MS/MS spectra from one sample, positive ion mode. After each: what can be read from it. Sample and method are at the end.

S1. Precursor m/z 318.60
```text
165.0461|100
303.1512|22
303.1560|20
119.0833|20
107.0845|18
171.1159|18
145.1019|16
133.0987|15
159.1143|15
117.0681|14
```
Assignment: No confident formula. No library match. Observed at 25.1 min.

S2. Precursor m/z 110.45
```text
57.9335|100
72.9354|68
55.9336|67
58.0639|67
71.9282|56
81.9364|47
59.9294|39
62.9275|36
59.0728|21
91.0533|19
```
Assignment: No confident formula. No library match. Observed at 25.1 min.

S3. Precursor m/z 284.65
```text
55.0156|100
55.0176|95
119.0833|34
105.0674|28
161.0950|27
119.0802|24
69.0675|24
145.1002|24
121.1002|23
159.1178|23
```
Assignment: Small ions: 55.0176 C3H3O+. No confident formula. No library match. Observed at 25.1 min.

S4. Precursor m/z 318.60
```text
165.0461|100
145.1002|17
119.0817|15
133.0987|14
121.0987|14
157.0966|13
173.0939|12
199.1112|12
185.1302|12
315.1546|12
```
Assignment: No confident formula. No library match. Observed at 25.1 min.

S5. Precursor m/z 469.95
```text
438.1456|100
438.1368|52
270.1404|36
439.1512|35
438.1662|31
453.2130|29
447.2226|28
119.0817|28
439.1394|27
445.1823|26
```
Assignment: Small ions: 119.0817 C4H11N2O2+. No confident formula. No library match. Observed at 25.1 min.

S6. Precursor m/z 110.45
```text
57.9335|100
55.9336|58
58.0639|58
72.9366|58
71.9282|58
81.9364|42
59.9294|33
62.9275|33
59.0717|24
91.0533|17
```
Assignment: No confident formula. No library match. Observed at 25.1 min.

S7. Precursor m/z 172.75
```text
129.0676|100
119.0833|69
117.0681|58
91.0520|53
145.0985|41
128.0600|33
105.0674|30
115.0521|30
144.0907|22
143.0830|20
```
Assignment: No confident formula. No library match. Observed at 25.1 min.

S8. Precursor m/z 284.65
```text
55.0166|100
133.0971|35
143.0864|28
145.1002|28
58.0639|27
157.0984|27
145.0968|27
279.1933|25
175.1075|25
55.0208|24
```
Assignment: No confident formula. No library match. Observed at 25.1 min.

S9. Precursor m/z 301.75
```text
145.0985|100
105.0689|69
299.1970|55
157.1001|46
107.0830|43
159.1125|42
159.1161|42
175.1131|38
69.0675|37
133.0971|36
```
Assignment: No confident formula. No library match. Observed at 25.1 min.

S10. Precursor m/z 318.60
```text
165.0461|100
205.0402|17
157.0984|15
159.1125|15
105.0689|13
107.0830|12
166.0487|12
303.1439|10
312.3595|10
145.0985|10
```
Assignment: No confident formula. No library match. Observed at 25.1 min.

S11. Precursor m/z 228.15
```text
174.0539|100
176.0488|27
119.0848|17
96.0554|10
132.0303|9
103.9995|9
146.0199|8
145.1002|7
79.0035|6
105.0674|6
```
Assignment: Small ions: 96.0554 C4H6N3+. No confident formula. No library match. Observed at 25.1 min.

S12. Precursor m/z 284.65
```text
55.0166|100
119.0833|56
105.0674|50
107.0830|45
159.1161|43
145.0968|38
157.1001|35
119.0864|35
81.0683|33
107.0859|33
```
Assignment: No confident formula. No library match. Observed at 25.1 min.

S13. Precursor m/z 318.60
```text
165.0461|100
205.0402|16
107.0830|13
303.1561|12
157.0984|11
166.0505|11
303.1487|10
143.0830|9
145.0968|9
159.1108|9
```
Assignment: No confident formula. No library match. Observed at 25.1 min.

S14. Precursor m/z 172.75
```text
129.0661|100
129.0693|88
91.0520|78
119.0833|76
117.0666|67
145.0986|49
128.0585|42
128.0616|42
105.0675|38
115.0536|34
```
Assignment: No confident formula. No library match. Observed at 25.1 min.

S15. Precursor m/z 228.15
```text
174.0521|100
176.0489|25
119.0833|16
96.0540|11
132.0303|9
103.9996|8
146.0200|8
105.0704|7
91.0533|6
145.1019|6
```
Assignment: Small ions: 105.0704 C8H9+. No confident formula. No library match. Observed at 25.1 min.

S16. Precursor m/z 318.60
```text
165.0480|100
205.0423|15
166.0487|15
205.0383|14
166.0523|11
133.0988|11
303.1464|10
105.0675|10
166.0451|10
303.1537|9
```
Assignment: No confident formula. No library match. Observed at 25.1 min.

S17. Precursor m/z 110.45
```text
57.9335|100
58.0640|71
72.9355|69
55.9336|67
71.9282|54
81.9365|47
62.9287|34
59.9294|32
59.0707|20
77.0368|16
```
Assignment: No confident formula. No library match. Observed at 25.1 min.

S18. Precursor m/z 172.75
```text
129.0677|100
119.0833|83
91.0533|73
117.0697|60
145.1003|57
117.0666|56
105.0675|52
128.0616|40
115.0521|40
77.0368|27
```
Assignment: No confident formula. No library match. Observed at 25.1 min.

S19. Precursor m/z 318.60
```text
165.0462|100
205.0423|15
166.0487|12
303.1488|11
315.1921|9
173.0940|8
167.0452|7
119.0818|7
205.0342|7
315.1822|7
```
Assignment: No confident formula. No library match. Observed at 25.1 min.

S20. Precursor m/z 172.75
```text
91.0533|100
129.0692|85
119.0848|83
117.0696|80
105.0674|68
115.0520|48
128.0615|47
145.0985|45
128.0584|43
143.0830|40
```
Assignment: No confident formula. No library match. Observed at 25.1 min.

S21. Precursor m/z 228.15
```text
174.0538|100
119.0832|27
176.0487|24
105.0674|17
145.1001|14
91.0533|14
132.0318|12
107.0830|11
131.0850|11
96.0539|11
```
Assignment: No confident formula. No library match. Observed at 25.1 min.

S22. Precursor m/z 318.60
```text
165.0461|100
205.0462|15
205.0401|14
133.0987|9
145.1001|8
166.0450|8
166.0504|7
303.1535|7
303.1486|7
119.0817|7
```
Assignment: No confident formula. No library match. Observed at 25.1 min.

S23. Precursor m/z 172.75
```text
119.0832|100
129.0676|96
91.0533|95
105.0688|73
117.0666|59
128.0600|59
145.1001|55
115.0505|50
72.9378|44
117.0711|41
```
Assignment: No confident formula. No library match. Observed at 25.1 min.

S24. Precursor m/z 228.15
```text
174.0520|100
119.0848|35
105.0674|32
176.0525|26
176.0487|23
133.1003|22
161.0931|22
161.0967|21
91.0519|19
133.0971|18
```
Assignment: No confident formula. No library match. Observed at 25.1 min.

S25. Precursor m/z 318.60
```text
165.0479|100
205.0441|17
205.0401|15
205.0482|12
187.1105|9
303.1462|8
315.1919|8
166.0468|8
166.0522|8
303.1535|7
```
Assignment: No confident formula. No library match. Observed at 25.1 min.

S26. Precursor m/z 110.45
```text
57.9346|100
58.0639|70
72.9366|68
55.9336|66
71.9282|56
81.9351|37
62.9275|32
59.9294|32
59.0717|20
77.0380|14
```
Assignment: No confident formula. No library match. Observed at 25.2 min.

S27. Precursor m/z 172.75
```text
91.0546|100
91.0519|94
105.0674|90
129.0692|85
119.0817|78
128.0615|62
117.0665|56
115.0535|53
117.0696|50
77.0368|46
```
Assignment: No confident formula. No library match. Observed at 25.2 min.

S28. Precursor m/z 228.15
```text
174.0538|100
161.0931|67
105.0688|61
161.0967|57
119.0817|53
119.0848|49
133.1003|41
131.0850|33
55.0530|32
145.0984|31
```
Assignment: No confident formula. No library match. Observed at 25.2 min.

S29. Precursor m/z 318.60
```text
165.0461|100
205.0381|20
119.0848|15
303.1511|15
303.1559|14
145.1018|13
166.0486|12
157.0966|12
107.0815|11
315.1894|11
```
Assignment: Small ions: 107.0815 C3H11N2O2+. No confident formula. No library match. Observed at 25.2 min.

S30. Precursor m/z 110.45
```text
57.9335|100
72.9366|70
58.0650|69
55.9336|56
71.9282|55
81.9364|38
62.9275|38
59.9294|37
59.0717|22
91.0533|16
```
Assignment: No confident formula. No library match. Observed at 25.2 min.

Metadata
Source given for the study: Water
Material: drinking water passive sampler extract
Method: in-house method, reversed-phase LC-HRMS
